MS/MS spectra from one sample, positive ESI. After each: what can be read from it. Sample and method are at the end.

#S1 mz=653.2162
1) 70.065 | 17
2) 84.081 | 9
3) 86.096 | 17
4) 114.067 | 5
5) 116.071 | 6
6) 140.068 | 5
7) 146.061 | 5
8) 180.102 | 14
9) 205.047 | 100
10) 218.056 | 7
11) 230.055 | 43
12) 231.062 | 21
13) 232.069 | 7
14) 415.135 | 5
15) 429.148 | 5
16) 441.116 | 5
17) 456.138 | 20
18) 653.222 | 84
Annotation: Fragments with one fitting formula: 116.071 C5H10NO2+, 86.096 C5H12N+, 84.081 C5H10N+, 70.065 C4H8N+. No confident formula. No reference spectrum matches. Elutes at 193 s.

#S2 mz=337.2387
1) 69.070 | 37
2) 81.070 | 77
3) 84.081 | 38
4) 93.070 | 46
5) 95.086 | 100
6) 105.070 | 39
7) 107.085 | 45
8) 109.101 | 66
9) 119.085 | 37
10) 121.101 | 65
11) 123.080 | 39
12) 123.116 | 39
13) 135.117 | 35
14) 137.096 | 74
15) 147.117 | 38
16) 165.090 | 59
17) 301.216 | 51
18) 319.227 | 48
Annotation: Mass differences fit H2O to 319.227. Fragments with one fitting formula: 147.117 C11H15+, 135.117 C10H15+, 123.116 C9H15+, 123.080 C8H11O+, 119.085 C9H11+, 109.101 C8H13+, 107.085 C8H11+, 105.070 C8H9+, 95.086 C7H11+, 93.070 C7H9+, 84.081 C5H10N+, 81.070 C6H9+, 69.070 C5H9+. No confident formula. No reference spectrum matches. Elutes at 202 s.

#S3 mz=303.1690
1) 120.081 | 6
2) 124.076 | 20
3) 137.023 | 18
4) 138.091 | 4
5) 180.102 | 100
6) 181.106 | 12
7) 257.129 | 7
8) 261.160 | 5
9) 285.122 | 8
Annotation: Ion formula probably C17H23N2O3+. Elutes at 187 s.
Peak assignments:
m/z 261.160 C15H21N2O2+ (C2H2O lost)
m/z 257.129 C15H17N2O2+ (C2H6O lost)
m/z 180.102 C10H14NO2+ (C7H9NO lost)
m/z 138.091 C8H12NO+ (C9H11NO2 lost)
m/z 137.023 C7H5O3+ (C10H18N2 lost)
m/z 124.076 C7H10NO+ (C10H13NO2 lost)
m/z 120.081 C8H10N+ (C9H13NO3 lost)

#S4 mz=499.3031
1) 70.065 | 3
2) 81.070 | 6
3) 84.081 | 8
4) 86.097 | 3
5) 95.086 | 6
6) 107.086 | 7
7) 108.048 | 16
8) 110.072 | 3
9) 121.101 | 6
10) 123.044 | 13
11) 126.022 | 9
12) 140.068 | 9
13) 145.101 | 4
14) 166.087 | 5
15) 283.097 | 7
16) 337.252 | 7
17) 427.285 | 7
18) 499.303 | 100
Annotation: Mass differences fit C6H10O5 to 337.252. Fragments with one fitting formula: 145.101 C11H13+, 123.044 C7H7O2+, 107.086 C8H11+, 95.086 C7H11+, 86.097 C5H12N+, 84.081 C5H10N+, 81.070 C6H9+, 70.065 C4H8N+. No confident formula. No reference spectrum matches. Elutes at 204 s.

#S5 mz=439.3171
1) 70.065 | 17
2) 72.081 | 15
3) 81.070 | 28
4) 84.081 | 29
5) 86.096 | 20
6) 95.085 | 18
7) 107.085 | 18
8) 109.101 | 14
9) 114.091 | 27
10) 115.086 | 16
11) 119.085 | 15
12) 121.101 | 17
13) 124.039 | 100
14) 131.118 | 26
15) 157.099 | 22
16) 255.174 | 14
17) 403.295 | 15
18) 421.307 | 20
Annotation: Ion formula probably C24H43N2O5+. A better scan would help confirm this. Elutes at 187 s.
Peak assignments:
m/z 421.307 C24H41N2O4+ (H2O lost)
m/z 403.295 C24H39N2O3+ (2 H2O lost)
m/z 131.118 C6H15N2O+
m/z 124.039 C6H6NO2+
m/z 119.085 C9H11+
m/z 115.086 C5H11N2O+
m/z 114.091 C6H12NO+
m/z 109.101 C8H13+
m/z 107.085 C8H11+
m/z 95.085 C7H11+
m/z 86.096 C5H12N+
m/z 84.081 C5H10N+
m/z 81.070 C6H9+
m/z 72.081 C4H10N+
m/z 70.065 C4H8N+

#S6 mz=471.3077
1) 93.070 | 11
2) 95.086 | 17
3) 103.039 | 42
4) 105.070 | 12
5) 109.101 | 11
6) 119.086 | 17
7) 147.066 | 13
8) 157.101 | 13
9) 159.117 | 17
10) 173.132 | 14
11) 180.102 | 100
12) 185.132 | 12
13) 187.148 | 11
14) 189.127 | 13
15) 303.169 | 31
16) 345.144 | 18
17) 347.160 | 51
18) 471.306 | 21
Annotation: Ion formula probably C29H43O5+. A better scan would help confirm this. Elutes at 199 s.
Peak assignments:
m/z 471.306 precursor
m/z 189.127 C13H17O+
m/z 187.148 C14H19+
m/z 185.132 C14H17+
m/z 173.132 C13H17+
m/z 159.117 C12H15+
m/z 157.101 C12H13+
m/z 147.066 C6H11O4+
m/z 119.086 C9H11+
m/z 109.101 C8H13+
m/z 105.070 C8H9+
m/z 103.039 C4H7O3+
m/z 95.086 C7H11+
m/z 93.070 C7H9+

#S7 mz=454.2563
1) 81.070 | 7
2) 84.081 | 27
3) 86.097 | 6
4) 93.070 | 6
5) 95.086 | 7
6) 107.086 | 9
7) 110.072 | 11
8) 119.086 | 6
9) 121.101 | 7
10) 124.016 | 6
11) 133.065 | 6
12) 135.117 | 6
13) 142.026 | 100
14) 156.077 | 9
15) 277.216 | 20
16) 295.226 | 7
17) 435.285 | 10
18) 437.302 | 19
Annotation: Fragments with one fitting formula: 135.117 C10H15+, 119.086 C9H11+, 107.086 C8H11+, 95.086 C7H11+, 93.070 C7H9+, 86.097 C5H12N+, 84.081 C5H10N+, 81.070 C6H9+. No confident formula. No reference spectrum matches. Elutes at 193 s.

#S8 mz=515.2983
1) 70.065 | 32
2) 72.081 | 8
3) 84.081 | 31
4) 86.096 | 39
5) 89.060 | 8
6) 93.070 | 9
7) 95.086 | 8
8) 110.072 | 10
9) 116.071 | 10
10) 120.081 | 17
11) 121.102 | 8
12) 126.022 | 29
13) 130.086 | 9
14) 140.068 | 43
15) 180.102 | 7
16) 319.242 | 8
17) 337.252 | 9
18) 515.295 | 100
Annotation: Fragments with one fitting formula: 130.086 C6H12NO2+, 120.081 C8H10N+, 116.071 C5H10NO2+, 95.086 C7H11+, 93.070 C7H9+, 89.060 C4H9O2+, 86.096 C5H12N+, 84.081 C5H10N+, 72.081 C4H10N+, 70.065 C4H8N+. No confident formula. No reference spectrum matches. Elutes at 186 s.

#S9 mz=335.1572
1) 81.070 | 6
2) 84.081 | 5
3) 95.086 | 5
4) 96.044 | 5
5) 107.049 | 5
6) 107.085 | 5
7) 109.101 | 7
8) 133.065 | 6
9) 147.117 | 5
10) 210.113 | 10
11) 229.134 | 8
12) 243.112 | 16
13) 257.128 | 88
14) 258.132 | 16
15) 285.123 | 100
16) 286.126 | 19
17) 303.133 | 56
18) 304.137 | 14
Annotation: Fragments with one fitting formula: 147.117 C11H15+, 109.101 C8H13+, 107.085 C8H11+, 107.049 C7H7O+, 95.086 C7H11+, 84.081 C5H10N+, 81.070 C6H9+. No confident formula. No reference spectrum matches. Elutes at 186 s.

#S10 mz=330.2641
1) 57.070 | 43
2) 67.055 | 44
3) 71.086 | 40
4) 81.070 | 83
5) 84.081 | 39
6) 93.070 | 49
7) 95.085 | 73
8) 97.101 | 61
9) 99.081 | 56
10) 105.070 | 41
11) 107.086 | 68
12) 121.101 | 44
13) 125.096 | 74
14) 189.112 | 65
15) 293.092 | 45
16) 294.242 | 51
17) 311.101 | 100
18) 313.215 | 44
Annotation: The ion is C18H36NO4+. Elutes at 194 s.
Peak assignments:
m/z 294.242 C18H32NO2+ (2 H2O lost)
m/z 189.112 C9H17O4+ (C9H19N lost)
m/z 125.096 C8H13O+
m/z 107.086 C8H11+
m/z 105.070 C8H9+
m/z 99.081 C6H11O+
m/z 97.101 C7H13+
m/z 95.085 C7H11+
m/z 93.070 C7H9+
m/z 84.081 C5H10N+
m/z 81.070 C6H9+
m/z 71.086 C5H11+
m/z 67.055 C5H7+
m/z 57.070 C4H9+

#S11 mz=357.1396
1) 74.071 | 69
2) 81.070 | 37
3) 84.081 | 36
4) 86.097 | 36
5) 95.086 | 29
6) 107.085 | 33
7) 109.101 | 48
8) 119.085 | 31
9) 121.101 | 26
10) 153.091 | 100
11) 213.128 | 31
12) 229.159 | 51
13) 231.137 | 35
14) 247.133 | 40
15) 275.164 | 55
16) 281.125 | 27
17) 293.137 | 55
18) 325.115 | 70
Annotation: Fragments with one fitting formula: 119.085 C9H11+, 109.101 C8H13+, 107.085 C8H11+, 95.086 C7H11+, 86.097 C5H12N+, 84.081 C5H10N+, 81.070 C6H9+, 74.071 C2H8N3+. No confident formula. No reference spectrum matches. Elutes at 186 s.

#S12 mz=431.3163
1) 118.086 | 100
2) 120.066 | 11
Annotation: Fragments with one fitting formula: 120.066 C4H10NO3+, 118.086 C5H12NO2+. No confident formula. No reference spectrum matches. Elutes at 205 s.

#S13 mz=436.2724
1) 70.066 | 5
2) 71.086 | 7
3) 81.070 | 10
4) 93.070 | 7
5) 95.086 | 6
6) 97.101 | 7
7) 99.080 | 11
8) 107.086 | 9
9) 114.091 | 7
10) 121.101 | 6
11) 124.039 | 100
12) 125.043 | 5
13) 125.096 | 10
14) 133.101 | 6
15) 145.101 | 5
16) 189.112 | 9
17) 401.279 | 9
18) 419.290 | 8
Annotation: Fragments with one fitting formula: 145.101 C11H13+, 133.101 C10H13+, 125.096 C8H13O+, 124.039 C6H6NO2+, 114.091 C6H12NO+, 107.086 C8H11+, 99.080 C6H11O+, 97.101 C7H13+, 95.086 C7H11+, 93.070 C7H9+, 81.070 C6H9+, 71.086 C5H11+, 70.066 C4H8N+. Ranked ion formulas (unconfirmed): C21H42NO6S+ (score 0.37, explains 90%). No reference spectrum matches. Elutes at 202 s.

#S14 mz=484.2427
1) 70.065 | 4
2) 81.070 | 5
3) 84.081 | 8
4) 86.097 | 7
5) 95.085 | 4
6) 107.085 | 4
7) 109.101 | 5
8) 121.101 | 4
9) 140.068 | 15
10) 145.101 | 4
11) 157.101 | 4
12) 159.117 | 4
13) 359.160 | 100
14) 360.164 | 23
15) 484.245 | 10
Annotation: Ion formula probably C26H34N3O6+. Elutes at 192 s.
Peak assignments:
m/z 484.245 precursor
m/z 359.160 C19H23N2O5+ (C7H11NO lost)
m/z 159.117 C12H15+
m/z 157.101 C12H13+
m/z 145.101 C11H13+
m/z 109.101 C8H13+
m/z 107.085 C8H11+
m/z 95.085 C7H11+
m/z 86.097 C5H12N+
m/z 84.081 C5H10N+
m/z 81.070 C6H9+
m/z 70.065 C4H8N+

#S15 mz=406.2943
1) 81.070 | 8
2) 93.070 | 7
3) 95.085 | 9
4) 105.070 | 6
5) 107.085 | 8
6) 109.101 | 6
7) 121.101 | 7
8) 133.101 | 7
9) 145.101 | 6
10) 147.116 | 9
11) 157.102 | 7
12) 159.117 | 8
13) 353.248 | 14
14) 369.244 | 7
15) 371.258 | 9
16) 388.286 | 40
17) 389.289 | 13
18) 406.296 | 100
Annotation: Likely formula C24H39NO4 ([M+H]+, ion C24H40NO4+). Elutes at 197 s.
Peak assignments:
m/z 406.296 precursor
m/z 388.286 C24H38NO3+ (H2O lost)
m/z 371.258 C24H35O3+ (H2O + NH3 lost)
m/z 353.248 C24H33O2+ (2 H2O + NH3 lost)
m/z 159.117 C12H15+
m/z 157.102 C12H13+
m/z 147.116 C11H15+
m/z 145.101 C11H13+
m/z 133.101 C10H13+
m/z 109.101 C8H13+
m/z 107.085 C8H11+
m/z 105.070 C8H9+
m/z 95.085 C7H11+
m/z 93.070 C7H9+
m/z 81.070 C6H9+
Ranked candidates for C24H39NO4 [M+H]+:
CC(CCC(=O)O)C1CCC2C3C(=NO)CC4CC(O)CCC4(C)C3CCC12C (0.13)
CC(CCC(=O)O)C1CCC2C3NC(=O)CC4CC(O)CCC4(C)C3CCC12C (0.10)
CC(CCC(=O)O)C1CCC2C3CCC4CC(O)CCC4(C)C3CC(=O)NC12C (0.06)
CC(CCC(=O)O)C1CCC2C3C(N)C(=O)C4CC(O)CCC4(C)C3CCC12C (in silico) (0.06)
CC(CCC(=O)O)C1CCC2C1(C)CCC1C3(C)CCC(O)CC3CC(=O)C12N (0.04)
none of these (0.61)

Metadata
Sample origin: Mus musculus
MS platform: Q Exactive
Preparation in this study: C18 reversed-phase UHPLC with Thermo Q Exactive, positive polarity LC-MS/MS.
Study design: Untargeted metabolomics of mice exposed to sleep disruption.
Treatment: sleep disruption (group not specified)
Method: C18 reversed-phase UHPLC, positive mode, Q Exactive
Strain: C57BL/6N
Dataset: ONR MouseStudy
MassIVE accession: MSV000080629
